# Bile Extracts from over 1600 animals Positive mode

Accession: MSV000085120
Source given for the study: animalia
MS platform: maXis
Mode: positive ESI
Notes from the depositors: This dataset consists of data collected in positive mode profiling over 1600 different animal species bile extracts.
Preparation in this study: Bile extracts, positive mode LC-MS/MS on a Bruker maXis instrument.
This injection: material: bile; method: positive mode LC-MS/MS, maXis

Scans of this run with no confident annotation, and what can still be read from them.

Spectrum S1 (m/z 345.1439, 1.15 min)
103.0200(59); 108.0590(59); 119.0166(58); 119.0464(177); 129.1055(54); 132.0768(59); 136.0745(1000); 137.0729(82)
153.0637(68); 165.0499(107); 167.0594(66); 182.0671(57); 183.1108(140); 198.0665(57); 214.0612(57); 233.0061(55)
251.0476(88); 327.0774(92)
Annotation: Likely Tyr-Tyr, NC(Cc1ccc(O)cc1)C(=O)NC(Cc1ccc(O)cc1)C(=O)O or a close isomer (C18H20N2O5, [M+H]+). Likely class: Carboxylic acids and derivatives. Estimated probability 0.70.
Peak assignments: 119.0464 C3H7N2O3+; 136.0745 C8H10NO+; 165.0499 C4H9N2O5+; 167.0594 C11H7N2+; 183.1108 C9H15N2O2+
Candidates for C18H20N2O5 [M+H]+, with the chance of each: Tyr-Tyr, NC(Cc1ccc(O)cc1)C(=O)NC(Cc1ccc(O)cc1)C(=O)O (31%); something else (69%)

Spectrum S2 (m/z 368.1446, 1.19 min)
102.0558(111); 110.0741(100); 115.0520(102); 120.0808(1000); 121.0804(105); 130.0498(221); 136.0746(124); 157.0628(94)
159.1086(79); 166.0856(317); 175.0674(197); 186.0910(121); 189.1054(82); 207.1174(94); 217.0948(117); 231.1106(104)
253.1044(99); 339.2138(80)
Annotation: Fragments with one fitting formula: 120.0808 C8H10N+, 102.0558 C4H8NO2+.

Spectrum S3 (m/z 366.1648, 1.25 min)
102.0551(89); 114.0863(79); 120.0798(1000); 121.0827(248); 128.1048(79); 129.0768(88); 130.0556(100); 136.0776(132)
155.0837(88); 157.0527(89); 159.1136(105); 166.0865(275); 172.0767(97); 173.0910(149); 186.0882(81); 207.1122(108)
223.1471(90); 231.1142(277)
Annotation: C17H24N3O6+; most likely C17H23N3O6 as [M+H]+. No structure assigned. Estimated probability 0.84.
Peak assignments: 102.0551 C4H8NO2+; 120.0798 C8H10N+; 155.0837 C12H11+; 159.1136 C7H15N2O2+; 166.0865 C9H12NO2+; 172.0767 C11H10NO+; 173.0910 C7H13N2O3+; 207.1122 C11H15N2O2+; 231.1142 C13H15N2O2+
Candidates for C17H23N3O6 [M+H]+, with the chance of each: Glu-Ala-Phe, CC(NC(=O)C(N)CCC(=O)O)C(=O)NC(Cc1ccccc1)C(=O)O (23%); Glu-Phe-Ala, CC(NC(=O)C(Cc1ccccc1)NC(=O)C(N)CCC(=O)O)C(=O)O (13%); Ala-Glu-Phe, CC(N)C(=O)NC(CCC(=O)O)C(=O)NC(Cc1ccccc1)C(=O)O (8%); Phe-Glu-Ala, CC(NC(=O)C(CCC(=O)O)NC(=O)C(N)Cc1ccccc1)C(=O)O (6%); something else (50%)

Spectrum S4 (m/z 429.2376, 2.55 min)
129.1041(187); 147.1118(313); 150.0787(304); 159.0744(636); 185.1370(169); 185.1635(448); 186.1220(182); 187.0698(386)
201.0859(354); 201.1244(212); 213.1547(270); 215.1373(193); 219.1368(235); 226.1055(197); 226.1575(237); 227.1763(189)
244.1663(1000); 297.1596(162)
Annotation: Precursor loses C8H13NO5 to 226.1575.

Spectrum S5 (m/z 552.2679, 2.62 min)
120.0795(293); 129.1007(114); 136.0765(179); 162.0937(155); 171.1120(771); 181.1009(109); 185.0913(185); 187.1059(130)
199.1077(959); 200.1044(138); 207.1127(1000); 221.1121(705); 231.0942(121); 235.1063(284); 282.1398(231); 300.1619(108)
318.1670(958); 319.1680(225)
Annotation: C25H38N5O9+; most likely C25H37N5O9 as [M+H]+. No structure assigned. Estimated probability 0.88.
Peak assignments: 120.0795 C8H10N+; 136.0765 C8H10NO+; 171.1120 C8H15N2O2+; 181.1009 C14H13+; 185.0913 C8H13N2O3+; 199.1077 C9H15N2O3+; 207.1127 C11H15N2O2+; 221.1121 C8H17N2O5+; 231.0942 C4H15N4O7+; 235.1063 C12H15N2O3+; 282.1398 C8H20N5O6+
Candidates for C25H37N5O9 [M+H]+, with the chance of each: CC(O)C(NC(=O)C(NC(=O)C1CCCN1C(=O)C(Cc1ccccc1)NC(=O)C(N)CO)C(C)O)C(=O)O (in silico) (19%); something else (81%)

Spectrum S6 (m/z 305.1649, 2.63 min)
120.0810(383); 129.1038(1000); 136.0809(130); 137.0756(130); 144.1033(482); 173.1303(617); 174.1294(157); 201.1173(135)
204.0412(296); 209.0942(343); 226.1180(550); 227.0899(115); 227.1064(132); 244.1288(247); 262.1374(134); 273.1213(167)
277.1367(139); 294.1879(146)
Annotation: Fragments with one fitting formula: 144.1033 C7H14NO2+, 120.0810 C8H10N+.

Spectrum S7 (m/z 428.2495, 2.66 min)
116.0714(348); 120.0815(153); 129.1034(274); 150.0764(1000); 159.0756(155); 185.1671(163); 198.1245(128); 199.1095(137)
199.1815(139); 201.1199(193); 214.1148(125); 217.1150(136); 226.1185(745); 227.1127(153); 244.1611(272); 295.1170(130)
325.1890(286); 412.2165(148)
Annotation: Best ion formula, uncertain: C19H34N5O6+. The call may need more than this one scan. Estimated probability 0.55.
Peak assignments: 116.0714 C5H10NO2+; 120.0815 C8H10N+; 129.1034 C6H13N2O+; 159.0756 C6H11N2O3+; 198.1245 C9H16N3O2+; 199.1815 C11H23N2O+; 226.1185 C10H16N3O3+; 227.1127 C9H15N4O3+; 295.1170 C15H19O6+; 412.2165 C18H30N5O6+

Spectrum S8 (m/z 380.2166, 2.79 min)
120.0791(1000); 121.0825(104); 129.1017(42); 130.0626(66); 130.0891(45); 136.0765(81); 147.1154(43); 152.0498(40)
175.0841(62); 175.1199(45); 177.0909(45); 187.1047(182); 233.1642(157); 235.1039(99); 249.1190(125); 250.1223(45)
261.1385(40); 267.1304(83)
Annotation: Best ion formula, uncertain: C19H30N3O5+. Another ion of the same compound would help confirm this. Estimated probability 0.68.
Peak assignments: 120.0791 C8H10N+; 129.1017 C6H13N2O+; 136.0765 C8H10NO+; 147.1154 C11H15+; 177.0909 C11H13O2+; 233.1642 C14H21N2O+; 261.1385 C18H17N2+

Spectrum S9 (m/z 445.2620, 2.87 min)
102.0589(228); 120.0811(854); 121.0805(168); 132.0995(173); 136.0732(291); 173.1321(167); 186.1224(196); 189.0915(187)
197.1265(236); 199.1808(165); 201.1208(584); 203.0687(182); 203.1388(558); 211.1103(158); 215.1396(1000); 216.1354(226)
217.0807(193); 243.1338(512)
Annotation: Fragments with one fitting formula: 120.0811 C8H10N+.

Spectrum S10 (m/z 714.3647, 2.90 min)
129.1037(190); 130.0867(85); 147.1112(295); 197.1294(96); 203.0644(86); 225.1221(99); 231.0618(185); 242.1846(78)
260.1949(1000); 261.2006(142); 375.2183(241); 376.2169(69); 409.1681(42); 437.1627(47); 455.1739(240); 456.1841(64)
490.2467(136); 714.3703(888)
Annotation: Fragments with one fitting formula: 147.1112 C6H15N2O2+, 129.1037 C6H13N2O+. Formula candidates: C31H52N7O12+ (100% of fragment height).

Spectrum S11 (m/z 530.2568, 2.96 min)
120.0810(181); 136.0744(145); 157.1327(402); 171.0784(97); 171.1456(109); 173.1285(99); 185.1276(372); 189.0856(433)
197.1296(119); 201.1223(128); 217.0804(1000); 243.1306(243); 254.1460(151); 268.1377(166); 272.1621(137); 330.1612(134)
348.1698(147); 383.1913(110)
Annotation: Fragments with one fitting formula: 120.0810 C8H10N+.

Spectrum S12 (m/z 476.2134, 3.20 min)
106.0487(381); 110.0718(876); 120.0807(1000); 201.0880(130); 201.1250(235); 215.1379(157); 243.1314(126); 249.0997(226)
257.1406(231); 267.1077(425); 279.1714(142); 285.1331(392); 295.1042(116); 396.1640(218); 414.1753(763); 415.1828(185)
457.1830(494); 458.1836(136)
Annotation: Fragments with one fitting formula: 106.0487 C3H8NO3+.

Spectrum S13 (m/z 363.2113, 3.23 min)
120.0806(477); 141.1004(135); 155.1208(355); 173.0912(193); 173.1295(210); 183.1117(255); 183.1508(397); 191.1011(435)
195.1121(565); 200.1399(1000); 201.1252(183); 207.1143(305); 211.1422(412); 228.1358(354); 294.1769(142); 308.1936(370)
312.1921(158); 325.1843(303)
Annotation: Precursor loses C6H12O6 to 183.1508. Formula candidates: C16H31N2O7+ (81% of fragment height).

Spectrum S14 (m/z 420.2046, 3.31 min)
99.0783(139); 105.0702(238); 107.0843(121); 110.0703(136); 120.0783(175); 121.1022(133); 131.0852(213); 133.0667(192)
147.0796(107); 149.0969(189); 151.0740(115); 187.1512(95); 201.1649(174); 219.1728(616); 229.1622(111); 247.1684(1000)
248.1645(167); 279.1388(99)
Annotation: Fragments with one fitting formula: 121.1022 C9H13+, 105.0702 C8H9+. Formula candidates: C19H34NO7S+ (88% of fragment height).

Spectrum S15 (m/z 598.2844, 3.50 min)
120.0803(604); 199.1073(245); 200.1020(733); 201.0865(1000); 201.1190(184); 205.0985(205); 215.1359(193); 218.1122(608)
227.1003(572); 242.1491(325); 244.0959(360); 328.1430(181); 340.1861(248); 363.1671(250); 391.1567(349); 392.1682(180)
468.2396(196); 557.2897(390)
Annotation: No confident match or formula.

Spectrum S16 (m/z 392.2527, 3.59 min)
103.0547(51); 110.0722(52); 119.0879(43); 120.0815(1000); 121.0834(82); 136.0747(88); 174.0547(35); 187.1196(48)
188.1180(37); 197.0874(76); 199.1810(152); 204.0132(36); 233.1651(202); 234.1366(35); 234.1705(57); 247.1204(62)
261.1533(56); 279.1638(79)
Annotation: [M+H]+ of C21H33N3O4; a weak lead is Leu-Leu-Phe, CC(C)CC(N)C(=O)NC(CC(C)C)C(=O)NC(Cc1ccccc1)C(=O)O or something close to it. Estimated probability 0.51.
Peak assignments: 103.0547 C8H7+; 120.0815 C8H10N+; 136.0747 C8H10NO+; 199.1810 C11H23N2O+; 233.1651 C14H21N2O+
Candidates for C21H33N3O4 [M+H]+, with the chance of each: Leu-Leu-Phe, CC(C)CC(N)C(=O)NC(CC(C)C)C(=O)NC(Cc1ccccc1)C(=O)O (6%); Leu-Phe-Leu, CC(C)CC(N)C(=O)NC(Cc1ccccc1)C(=O)NC(CC(C)C)C(=O)O (6%); Phe-Leu-Leu, CC(C)CC(NC(=O)C(CC(C)C)NC(=O)C(N)Cc1ccccc1)C(=O)O (6%); Phe-Leu-Ile, CCC(C)C(NC(=O)C(CC(C)C)NC(=O)C(N)Cc1ccccc1)C(=O)O (5%); Phe-Ile-Ile, CCC(C)C(NC(=O)C(NC(=O)C(N)Cc1ccccc1)C(C)CC)C(=O)O (4%); something else (73%)

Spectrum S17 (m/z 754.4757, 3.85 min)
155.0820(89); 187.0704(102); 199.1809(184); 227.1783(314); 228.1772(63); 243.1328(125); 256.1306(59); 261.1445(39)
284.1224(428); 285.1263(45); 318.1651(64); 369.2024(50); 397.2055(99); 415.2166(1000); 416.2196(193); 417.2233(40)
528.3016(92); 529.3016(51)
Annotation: Best ion formula, uncertain: C36H64N7O10+. Estimated probability 0.69.
Peak assignments: 155.0820 C7H11N2O2+; 199.1809 C11H23N2O+; 227.1783 C17H23+

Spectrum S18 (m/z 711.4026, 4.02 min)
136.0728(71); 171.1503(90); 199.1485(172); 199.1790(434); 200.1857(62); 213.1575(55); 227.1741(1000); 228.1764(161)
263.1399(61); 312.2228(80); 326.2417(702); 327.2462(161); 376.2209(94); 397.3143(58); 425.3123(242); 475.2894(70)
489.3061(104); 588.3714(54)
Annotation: Unassigned.

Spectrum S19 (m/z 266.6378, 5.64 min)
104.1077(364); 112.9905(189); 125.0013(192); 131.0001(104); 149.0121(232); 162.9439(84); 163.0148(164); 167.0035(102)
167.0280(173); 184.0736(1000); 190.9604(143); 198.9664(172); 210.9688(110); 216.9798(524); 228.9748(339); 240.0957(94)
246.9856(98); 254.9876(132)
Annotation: No annotation.

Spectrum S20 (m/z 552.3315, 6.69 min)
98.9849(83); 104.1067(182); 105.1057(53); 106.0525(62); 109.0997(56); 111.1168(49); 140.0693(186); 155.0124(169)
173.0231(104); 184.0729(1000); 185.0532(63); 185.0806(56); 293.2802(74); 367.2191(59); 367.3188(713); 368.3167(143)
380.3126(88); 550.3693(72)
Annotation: Tentatively the lipid LPS 20:1 (C26H50NO9P, [M+H]+). Estimated probability 0.61.
Peak assignments: 98.9849 H4O4P+; 104.1067 C5H14NO+; 109.0997 C8H13+; 111.1168 C8H15+; 140.0693 C7H10NO2+; 184.0729 C5H15NO4P+; 185.0806 C9H13O4+; 293.2802 C20H37O+; 367.3188 C23H43O3+; 368.3167 C22H42NO3+; 380.3126 C23H42NO3+

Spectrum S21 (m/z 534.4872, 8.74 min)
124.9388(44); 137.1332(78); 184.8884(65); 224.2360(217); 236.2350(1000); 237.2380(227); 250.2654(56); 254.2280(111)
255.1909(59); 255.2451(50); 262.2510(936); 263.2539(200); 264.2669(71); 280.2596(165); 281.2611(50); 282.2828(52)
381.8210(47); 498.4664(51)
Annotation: Best ion formula, uncertain: C34H64NO3+. Estimated probability 0.56.
Peak assignments: 137.1332 C10H17+; 224.2360 C15H30N+; 236.2350 C16H30N+; 262.2510 C18H32N+; 264.2669 C18H34N+; 498.4664 C34H60NO+

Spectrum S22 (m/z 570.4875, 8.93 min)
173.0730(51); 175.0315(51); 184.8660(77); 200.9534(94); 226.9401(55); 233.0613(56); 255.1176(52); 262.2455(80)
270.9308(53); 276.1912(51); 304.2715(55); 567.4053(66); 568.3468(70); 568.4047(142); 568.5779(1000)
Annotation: Best ion formula, uncertain: C35H65NNaO3+. Another ion of the same compound would help confirm this.

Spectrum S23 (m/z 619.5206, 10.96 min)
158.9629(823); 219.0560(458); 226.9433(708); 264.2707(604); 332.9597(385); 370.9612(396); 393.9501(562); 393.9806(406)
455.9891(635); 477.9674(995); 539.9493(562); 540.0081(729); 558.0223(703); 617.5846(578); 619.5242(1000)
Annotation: Best ion formula, uncertain: C39H71O5+. Another ion of the same compound would help confirm this. Some main peaks are unassigned, so the spectrum may be mixed.

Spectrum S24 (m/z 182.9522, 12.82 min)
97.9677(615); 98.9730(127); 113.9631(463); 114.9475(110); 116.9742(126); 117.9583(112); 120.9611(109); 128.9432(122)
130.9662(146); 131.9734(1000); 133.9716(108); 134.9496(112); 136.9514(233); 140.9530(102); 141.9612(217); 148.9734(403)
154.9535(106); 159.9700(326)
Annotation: Reads as inorganic or metal-containing ion. Estimated probability 0.80.
